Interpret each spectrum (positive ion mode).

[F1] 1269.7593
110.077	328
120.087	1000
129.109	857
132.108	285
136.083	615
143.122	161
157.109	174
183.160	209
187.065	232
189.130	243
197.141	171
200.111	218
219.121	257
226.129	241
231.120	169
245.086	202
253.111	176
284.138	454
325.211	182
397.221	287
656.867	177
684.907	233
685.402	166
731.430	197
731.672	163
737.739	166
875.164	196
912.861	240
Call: Best ion formula, uncertain: C56H117O30+. This ion alone may not settle the call. Much of the strong signal is not assigned to this ion. Elutes at 402 s.

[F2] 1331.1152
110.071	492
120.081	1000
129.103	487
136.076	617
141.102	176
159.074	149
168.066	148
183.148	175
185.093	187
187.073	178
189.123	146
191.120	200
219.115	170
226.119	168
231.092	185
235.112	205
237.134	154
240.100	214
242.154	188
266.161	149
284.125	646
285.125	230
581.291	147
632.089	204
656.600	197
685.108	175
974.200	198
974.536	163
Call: Fragments with one fitting formula: 136.076 C8H10NO+, 129.103 C6H13N2O+, 120.081 C8H10N+. Commonly read as 136.076 (tyrosine immonium), 120.081 (phenylalanine immonium), though other structures fit. Elutes at 409 s.

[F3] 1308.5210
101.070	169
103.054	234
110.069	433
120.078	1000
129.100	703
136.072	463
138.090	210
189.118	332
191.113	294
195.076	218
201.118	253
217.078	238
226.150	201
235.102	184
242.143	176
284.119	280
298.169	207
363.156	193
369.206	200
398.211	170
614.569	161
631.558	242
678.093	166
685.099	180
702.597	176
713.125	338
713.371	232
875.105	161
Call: Fragments with one fitting formula: 103.054 C8H7+, 101.070 C4H9N2O+. Elutes at 410 s.

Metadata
Source: Homo sapiens
MS platform: maXis
Study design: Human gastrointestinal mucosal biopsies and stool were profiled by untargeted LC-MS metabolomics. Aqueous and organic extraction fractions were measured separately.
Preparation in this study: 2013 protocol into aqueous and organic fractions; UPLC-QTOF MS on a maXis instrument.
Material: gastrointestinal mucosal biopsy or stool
Method: aqueous extract, maXis
Project: Human dataset
Keywords: Human, Gastrointestinal tract
